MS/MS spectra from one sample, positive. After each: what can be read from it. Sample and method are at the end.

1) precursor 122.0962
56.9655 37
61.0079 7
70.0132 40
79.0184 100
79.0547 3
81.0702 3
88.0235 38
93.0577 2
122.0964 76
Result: Best ion formula, uncertain: C8H12N+. The call may need more than this one scan. Some main peaks are unassigned, so the spectrum may be mixed. Retention time: 14.3 min.

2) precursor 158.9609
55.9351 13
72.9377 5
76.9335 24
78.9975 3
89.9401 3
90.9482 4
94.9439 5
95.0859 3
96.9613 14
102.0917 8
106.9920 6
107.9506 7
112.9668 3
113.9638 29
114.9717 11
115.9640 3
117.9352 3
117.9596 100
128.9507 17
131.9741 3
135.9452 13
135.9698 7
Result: Reads as inorganic or metal-containing ion. Confidence 0.80. Retention time: 14.3 min.

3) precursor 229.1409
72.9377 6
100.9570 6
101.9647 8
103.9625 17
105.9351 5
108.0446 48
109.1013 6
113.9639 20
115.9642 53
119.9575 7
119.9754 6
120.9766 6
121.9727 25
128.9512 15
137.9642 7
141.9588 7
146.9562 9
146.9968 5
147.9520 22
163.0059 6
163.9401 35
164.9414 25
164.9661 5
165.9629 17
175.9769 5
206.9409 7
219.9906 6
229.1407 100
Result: Reads as inorganic or metal-containing ion. A better scan would help confirm this. Confidence 0.78. Retention time: 14.3 min.

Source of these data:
Listed for the study as a whole: Bacteria, Fungi
Acquired on: Q Exactive Plus
Preparation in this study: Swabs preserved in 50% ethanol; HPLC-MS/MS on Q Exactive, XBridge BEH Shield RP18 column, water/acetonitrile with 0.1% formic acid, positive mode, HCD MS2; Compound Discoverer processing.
Material: building material coupon swab
Setting: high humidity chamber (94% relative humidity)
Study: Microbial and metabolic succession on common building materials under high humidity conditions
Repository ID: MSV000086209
